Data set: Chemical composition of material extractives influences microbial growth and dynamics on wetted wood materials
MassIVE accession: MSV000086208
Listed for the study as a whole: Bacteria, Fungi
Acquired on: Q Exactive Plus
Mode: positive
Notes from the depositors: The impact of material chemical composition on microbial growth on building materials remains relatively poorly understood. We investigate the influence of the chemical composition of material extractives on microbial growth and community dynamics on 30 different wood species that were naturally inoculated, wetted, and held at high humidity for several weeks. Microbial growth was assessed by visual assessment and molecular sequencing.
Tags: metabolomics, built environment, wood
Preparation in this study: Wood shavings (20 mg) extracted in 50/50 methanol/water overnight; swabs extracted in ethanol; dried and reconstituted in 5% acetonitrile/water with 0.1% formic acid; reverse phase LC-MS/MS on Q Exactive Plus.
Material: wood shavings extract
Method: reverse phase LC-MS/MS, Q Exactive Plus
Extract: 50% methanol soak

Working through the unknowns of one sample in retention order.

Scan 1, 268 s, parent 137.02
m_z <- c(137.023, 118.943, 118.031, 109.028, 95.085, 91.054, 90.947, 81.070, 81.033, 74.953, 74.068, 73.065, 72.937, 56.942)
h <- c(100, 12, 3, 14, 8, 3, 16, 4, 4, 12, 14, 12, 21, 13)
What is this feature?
No annotation.

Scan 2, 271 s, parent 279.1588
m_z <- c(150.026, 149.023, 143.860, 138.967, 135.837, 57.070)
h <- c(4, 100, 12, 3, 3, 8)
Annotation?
Low-mass fragments fit 57.070 C4H9+.

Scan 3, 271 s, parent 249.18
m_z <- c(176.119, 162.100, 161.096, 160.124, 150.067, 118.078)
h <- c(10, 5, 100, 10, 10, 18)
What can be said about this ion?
No annotation.
